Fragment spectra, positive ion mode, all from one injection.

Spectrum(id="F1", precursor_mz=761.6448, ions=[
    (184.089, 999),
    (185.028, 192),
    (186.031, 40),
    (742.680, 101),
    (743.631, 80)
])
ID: Tentative composition C43H88N2O6P+. What was isolated is the M+2 isotope of that ion. Confidence 0.57. tR 1316 s.

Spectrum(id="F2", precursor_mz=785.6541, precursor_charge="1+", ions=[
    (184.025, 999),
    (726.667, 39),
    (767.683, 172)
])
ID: Tentative composition C45H90N2O6P+. tR 1337 s.

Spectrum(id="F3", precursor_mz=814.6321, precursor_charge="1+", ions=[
    (184.060, 999, "C8H10NO4+"),
    (754.523, 122),
    (755.534, 66)
])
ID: Tentative composition C46H89NO8P+. This scan alone may not settle the call. Confidence 0.79. tR 1315 s.

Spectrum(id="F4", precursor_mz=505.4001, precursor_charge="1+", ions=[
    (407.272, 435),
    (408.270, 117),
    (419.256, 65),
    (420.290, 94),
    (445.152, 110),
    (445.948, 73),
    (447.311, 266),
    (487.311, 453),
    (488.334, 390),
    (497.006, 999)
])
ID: Tentative composition C30H53N2O4+. This scan alone may not settle the call. Some main peaks are unassigned, so the spectrum may be mixed. tR 1366 s.

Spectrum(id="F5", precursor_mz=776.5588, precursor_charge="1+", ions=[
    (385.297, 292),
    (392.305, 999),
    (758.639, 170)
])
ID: Tentative composition C45H79NO7P+. This scan alone may not settle the call. Confidence 0.87. tR 1280 s.

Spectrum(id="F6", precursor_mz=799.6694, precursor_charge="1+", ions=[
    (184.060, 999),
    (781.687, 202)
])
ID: Ion formula C46H92N2O6P+; adduct and structure open. This scan alone may not settle the call. tR 1366 s.

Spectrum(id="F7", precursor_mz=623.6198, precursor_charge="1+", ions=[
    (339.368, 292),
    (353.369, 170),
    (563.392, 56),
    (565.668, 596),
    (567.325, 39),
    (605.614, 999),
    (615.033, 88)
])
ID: Likely inorganic or metal-containing ion. This scan alone may not settle the call. Confidence 0.78. tR 1364 s.

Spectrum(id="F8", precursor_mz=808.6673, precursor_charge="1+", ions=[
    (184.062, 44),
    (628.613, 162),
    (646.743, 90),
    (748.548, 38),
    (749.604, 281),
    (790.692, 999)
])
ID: Ion formula C48H90NO8+; adduct and structure open. This scan alone may not settle the call. Some main peaks are unassigned, so the spectrum may be mixed. tR 1348 s.

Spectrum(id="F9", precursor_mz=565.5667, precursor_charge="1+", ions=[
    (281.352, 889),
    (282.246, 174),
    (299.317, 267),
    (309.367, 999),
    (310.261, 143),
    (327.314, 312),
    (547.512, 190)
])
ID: Ion formula C36H73N2O2+; adduct and structure open. This scan alone may not settle the call. Some main peaks are unassigned, so the spectrum may be mixed. tR 1361 s.

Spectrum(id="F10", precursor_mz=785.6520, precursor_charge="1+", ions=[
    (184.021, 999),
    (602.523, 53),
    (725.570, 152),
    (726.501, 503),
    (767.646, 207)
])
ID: Tentative composition C45H90N2O6P+. Some main peaks are unassigned, so the spectrum may be mixed. tR 1309 s.

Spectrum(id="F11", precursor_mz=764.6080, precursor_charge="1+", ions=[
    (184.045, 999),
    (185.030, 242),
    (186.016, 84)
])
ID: Tentative composition C42H85NO8P+. What was isolated is the M+2 isotope of that ion. tR 1307 s.

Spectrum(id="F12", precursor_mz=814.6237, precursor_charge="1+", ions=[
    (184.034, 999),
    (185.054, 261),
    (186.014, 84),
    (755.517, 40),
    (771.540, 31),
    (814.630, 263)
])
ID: Tentative composition C46H87NO8P+. What was isolated is the M+2 isotope of that ion. tR 1274 s.

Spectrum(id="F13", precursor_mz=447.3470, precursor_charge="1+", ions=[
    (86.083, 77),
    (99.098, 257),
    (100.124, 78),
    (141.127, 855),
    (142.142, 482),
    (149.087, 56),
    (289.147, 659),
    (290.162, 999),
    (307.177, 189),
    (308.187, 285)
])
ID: Tentative composition C28H47O4+. Some main peaks are unassigned, so the spectrum may be mixed. tR 1296 s.

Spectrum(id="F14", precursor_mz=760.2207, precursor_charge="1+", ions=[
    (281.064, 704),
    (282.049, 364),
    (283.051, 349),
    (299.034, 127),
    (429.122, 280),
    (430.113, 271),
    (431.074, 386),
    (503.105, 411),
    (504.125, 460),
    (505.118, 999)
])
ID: Likely siloxane background ion. This scan alone may not settle the call. Confidence 0.93. tR 1360 s.

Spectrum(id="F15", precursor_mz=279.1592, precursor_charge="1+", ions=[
    (149.024, 999, "C8H5O3+"),
    (279.158, 69, "C16H23O4+ precursor")
])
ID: Likely formula C16H22O4 ([M+H]+, ion C16H23O4+). Likely class: Benzene and substituted derivatives. Confidence 0.85. tR 1251 s.
Candidates for C16H22O4 [M+H]+, with the chance of each: Diisobutyl phthalate, CC(C)COC(=O)c1ccccc1C(=O)OCC(C)C: 30% | Dibutyl phthalate, CCCCOC(=O)c1ccccc1C(=O)OCCCC: 7% | Octyl hydrogen phthalate, CCCCCCCCOC(=O)c1ccccc1C(=O)O: 6% | other: 57%

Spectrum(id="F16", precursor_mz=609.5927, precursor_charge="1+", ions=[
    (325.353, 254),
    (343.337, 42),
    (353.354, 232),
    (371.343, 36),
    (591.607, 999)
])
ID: Ion formula C38H77N2O3+; adduct and structure open. This scan alone may not settle the call. Some main peaks are unassigned, so the spectrum may be mixed. tR 1331 s.

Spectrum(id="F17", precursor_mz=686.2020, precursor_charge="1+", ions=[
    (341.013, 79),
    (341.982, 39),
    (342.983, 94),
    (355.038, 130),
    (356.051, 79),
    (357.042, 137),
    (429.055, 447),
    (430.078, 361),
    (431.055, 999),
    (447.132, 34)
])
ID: Likely siloxane background ion. This scan alone may not settle the call. Confidence 0.93. tR 1296 s.

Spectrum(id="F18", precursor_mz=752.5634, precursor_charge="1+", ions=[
    (363.436, 39),
    (364.256, 337),
    (389.273, 137, "C27H35NO+•"),
    (390.291, 77),
    (611.543, 999, "C41H71O3+"),
    (734.523, 91),
    (752.553, 68, "C43H79NO7P+ precursor")
])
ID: A weak lead: LPE 38:5, C43H78NO7P, [M+H]+. This scan alone may not settle the call. Confidence 0.68. tR 1263 s.

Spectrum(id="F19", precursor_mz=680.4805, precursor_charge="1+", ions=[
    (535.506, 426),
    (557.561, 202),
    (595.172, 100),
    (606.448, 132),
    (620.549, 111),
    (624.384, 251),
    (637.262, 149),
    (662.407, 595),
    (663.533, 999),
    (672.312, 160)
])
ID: Tentative composition C42H67NO4P+. Another ion of the same compound would help confirm this. tR 1260 s.

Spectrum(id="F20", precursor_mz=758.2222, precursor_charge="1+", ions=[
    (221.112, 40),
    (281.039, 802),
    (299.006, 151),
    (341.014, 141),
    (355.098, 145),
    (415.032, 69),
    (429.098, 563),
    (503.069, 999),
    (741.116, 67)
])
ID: Likely siloxane background ion. This scan alone may not settle the call. Confidence 0.93. tR 1359 s.

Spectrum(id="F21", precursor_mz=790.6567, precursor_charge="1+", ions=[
    (250.254, 119, "C17H32N+"),
    (262.254, 999, "C18H32N+"),
    (264.269, 243, "C18H34N+"),
    (280.264, 117, "C18H34NO+"),
    (610.594, 34),
    (612.609, 48, "C42H78NO+"),
    (628.604, 35)
])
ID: A weak lead: HexCer 42:3;O2, C48H89NO8, [M+H-H2O]+. Confidence 0.57. tR 1345 s.

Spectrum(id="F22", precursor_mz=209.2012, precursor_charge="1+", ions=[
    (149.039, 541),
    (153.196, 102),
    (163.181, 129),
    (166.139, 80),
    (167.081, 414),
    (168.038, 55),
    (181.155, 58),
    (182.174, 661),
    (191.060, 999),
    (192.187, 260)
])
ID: Ion formula C13H25N2+; adduct and structure open. This scan alone may not settle the call. tR 1325 s.

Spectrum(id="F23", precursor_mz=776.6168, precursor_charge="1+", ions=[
    (184.034, 191),
    (185.095, 50, "C6H18O4P+"),
    (237.017, 52, "C7H10O7P+"),
    (387.304, 191),
    (390.256, 660),
    (522.326, 999),
    (652.619, 68),
    (744.591, 493, "C42H83NO7P+ (loss of CH4O)"),
    (758.657, 130),
    (759.560, 50)
])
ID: Ion formula C43H87NO8P+; adduct and structure open. This scan alone may not settle the call. Confidence 0.98. tR 1253 s.

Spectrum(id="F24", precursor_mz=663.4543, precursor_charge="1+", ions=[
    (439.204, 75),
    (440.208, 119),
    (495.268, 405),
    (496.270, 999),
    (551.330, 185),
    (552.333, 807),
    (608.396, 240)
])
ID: Tentatively Tris(2,4-di-tert-butylphenyl)phosphate, CC(C)(C)c1ccc(OP(=O)(Oc2ccc(C(C)(C)C)cc2C(C)(C)C)Oc2ccc(C(C)(C)C)cc2C(C)(C)C)c(C(C)(C)C)c1 (C42H63O4P, [M+H]+). tR 1255 s.

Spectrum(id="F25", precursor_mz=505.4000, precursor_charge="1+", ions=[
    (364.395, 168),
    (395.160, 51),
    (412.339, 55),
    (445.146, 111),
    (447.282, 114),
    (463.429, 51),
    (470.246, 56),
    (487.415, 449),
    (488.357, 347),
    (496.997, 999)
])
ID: Tentative composition C30H53N2O4+. This scan alone may not settle the call. tR 1330 s.

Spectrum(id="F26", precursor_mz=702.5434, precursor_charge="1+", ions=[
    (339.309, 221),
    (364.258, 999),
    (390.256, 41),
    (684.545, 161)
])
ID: Tentative composition C39H77NO7P+. This scan alone may not settle the call. tR 1300 s.

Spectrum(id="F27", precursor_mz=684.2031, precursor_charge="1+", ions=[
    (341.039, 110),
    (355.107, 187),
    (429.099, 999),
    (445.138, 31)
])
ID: Likely siloxane background ion. This scan alone may not settle the call. Confidence 0.93. tR 1295 s.

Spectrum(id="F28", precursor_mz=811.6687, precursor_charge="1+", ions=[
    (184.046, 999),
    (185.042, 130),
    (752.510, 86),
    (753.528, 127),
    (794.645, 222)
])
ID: Tentative composition C47H92N2O6P+. This scan alone may not settle the call. Some main peaks are unassigned, so the spectrum may be mixed. tR 1321 s.

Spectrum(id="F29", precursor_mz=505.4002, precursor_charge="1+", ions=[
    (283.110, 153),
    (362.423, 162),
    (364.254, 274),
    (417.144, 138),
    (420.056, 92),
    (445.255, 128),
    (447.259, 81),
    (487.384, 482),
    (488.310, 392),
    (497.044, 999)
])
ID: Tentative composition C30H53N2O4+. This scan alone may not settle the call. tR 1287 s.

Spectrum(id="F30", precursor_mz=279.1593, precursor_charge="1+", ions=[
    (149.024, 999, "C8H5O3+"),
    (279.157, 45, "C16H23O4+ precursor")
])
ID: Likely formula C16H22O4 ([M+H]+, ion C16H23O4+). Likely class: Benzene and substituted derivatives. Confidence 0.90. tR 1301 s.
Candidates for C16H22O4 [M+H]+, with the chance of each: Diisobutyl phthalate, CC(C)COC(=O)c1ccccc1C(=O)OCC(C)C: 30% | Dibutyl phthalate, CCCCOC(=O)c1ccccc1C(=O)OCCCC: 7% | Octyl hydrogen phthalate, CCCCCCCCOC(=O)c1ccccc1C(=O)O: 6% | other: 57%

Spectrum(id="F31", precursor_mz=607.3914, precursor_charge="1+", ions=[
    (439.205, 238, "C26H32O4P+"),
    (495.267, 999, "C30H40O4P+"),
    (551.330, 257, "C34H48O4P+ (loss of C4H8)")
])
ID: Likely formula C38H55O4P ([M+H]+, ion C38H56O4P+). Confidence 0.88. tR 1259 s.
Candidates for C38H55O4P [M+H]+, with the chance of each: CC(C)(C)c1ccc(OP(=O)(Oc2ccc(C(C)(C)C)cc2C(C)(C)C)Oc2ccc(C(C)(C)C)cc2C(C)(C)C)cc1 (in silico): 16% | (2-tert-butylphenyl) bis(2,4-ditert-butylphenyl) phosphate, CC(C)(C)c1ccc(OP(=O)(Oc2ccccc2C(C)(C)C)Oc2ccc(C(C)(C)C)cc2C(C)(C)C)c(C(C)(C)C)c1: 4% | other: 80%

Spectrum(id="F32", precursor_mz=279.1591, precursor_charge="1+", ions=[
    (149.024, 999, "C8H5O3+"),
    (279.157, 54, "C16H23O4+ precursor")
])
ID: Likely formula C16H22O4 ([M+H]+, ion C16H23O4+). Confidence 0.77. tR 1332 s.
Candidates for C16H22O4 [M+H]+, with the chance of each: Diisobutyl phthalate, CC(C)COC(=O)c1ccccc1C(=O)OCC(C)C: 30% | Dibutyl phthalate, CCCCOC(=O)c1ccccc1C(=O)OCCCC: 7% | Octyl hydrogen phthalate, CCCCCCCCOC(=O)c1ccccc1C(=O)O: 6% | other: 57%

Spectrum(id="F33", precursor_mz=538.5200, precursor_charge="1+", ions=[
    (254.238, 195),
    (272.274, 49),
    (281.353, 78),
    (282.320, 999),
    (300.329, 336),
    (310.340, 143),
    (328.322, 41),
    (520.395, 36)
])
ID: Tentative composition C34H68NO3+. Some main peaks are unassigned, so the spectrum may be mixed. tR 1338 s.

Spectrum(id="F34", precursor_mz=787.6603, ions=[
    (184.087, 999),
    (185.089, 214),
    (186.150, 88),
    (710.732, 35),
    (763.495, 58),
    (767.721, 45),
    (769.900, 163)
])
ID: Probably SM 40:2;O2, C45H89N2O6P, as [M+H]+. What was isolated is the M+2 isotope of that ion. Confidence 0.75. tR 1314 s.

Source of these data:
Organism: Homo sapiens
Instrument: LTQ Velos ETD
Run details: material: cerebrospinal fluid; clinical group: reference population (no known metabolic disease); method: lipidomics LC-MS/MS positive mode
Study: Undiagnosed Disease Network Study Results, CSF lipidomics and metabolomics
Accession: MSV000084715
